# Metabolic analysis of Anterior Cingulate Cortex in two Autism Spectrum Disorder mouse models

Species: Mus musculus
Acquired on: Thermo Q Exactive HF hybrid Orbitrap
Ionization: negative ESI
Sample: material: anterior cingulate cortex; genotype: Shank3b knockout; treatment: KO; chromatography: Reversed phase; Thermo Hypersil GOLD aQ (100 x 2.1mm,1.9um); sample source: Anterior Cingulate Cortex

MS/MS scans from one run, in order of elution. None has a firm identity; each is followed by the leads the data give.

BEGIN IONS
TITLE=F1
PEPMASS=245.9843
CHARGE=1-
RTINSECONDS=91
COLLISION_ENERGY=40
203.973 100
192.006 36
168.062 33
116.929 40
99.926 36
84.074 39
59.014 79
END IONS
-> Likely metal adduct ion.

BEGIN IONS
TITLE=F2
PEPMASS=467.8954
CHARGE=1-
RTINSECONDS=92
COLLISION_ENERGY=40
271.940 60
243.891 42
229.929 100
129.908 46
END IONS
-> Likely inorganic or metal-containing ion.

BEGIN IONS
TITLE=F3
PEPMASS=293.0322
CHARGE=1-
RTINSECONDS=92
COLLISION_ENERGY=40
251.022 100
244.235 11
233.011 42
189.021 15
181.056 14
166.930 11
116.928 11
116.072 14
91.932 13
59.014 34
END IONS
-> Losses from the precursor: C2H2O to 251.022, C2H4O2 to 233.011. Formula: undetermined. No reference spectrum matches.

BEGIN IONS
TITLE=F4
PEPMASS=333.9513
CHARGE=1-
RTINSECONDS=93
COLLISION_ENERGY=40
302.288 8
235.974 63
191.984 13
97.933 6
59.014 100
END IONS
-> Likely salt cluster ion: C6H11NO8PK2-.

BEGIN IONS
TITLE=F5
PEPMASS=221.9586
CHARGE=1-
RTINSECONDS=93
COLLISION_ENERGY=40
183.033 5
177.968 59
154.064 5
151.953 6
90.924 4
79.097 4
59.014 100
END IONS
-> Losses from the precursor: CO2 to 177.968. Formula: undetermined. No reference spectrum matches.

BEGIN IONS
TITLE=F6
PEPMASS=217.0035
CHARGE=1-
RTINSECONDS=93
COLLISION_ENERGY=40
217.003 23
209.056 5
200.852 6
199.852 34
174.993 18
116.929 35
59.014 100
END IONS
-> Losses from the precursor: C2H2O to 174.993. Formula: undetermined. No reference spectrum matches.

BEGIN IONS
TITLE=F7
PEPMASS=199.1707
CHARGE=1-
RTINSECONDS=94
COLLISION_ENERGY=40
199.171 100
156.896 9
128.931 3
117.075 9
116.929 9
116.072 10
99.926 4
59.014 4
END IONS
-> Composition C12H23O2-; not identified further.

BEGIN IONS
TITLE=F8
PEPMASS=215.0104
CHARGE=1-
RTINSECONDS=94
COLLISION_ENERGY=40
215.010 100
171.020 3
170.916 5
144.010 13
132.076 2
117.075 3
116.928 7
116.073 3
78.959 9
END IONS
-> Best ion formula, uncertain: C10H3N2O4-.

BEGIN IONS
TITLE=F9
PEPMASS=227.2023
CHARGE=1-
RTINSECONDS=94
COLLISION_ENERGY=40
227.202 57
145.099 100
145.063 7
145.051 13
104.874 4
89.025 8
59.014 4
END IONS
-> Composition C14H27O2-; not identified further. Much of the strong signal is not assigned to this ion. The spectrum may be mixed.

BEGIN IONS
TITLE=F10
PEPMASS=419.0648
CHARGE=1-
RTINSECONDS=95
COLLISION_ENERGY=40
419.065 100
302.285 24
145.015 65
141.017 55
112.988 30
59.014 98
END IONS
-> Formula: undetermined. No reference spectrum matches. The spectrum may be mixed.

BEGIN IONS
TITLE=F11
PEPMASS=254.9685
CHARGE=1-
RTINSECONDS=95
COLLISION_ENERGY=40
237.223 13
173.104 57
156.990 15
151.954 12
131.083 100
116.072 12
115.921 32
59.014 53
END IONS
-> Formula: undetermined. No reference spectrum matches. The spectrum may be mixed.

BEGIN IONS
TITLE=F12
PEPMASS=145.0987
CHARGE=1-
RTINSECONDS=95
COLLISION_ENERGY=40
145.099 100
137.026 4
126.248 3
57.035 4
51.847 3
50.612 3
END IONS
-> Composition C6H13N2O2-; not identified further. This scan alone may not settle the call.

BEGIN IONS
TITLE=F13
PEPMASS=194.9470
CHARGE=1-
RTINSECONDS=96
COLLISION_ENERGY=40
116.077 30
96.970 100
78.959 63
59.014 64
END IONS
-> Likely salt cluster ion: C2H5O6PK-. The spectrum may be mixed.

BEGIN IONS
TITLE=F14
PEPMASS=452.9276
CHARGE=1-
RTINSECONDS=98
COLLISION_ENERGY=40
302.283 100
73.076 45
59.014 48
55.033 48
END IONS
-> Best ion formula, uncertain: C20H9Cl4O4-. Much of the strong signal is not assigned to this ion.

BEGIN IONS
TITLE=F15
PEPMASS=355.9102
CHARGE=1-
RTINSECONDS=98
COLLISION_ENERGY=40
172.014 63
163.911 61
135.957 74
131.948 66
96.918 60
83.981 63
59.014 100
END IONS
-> Likely inorganic or metal-containing ion.

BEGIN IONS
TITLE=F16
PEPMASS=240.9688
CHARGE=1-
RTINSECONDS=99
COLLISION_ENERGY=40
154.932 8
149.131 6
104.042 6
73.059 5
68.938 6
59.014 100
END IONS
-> Ranked ion formulas (unconfirmed): C7H8BrF2O2- (57% of fragment height). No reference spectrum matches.

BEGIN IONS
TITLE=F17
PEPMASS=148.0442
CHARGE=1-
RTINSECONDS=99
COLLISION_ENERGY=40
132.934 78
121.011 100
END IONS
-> Best ion formula, uncertain: C5H10NO2S-. This scan alone may not settle the call. Much of the strong signal is not assigned to this ion.

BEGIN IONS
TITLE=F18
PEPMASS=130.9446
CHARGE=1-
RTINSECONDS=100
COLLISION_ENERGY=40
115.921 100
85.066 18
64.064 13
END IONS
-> Likely inorganic or metal-containing ion. This scan alone may not settle the call.

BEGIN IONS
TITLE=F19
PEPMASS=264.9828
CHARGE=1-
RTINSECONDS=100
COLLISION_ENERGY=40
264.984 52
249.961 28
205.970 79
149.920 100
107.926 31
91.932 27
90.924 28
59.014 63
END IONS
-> Likely inorganic or metal-containing ion.
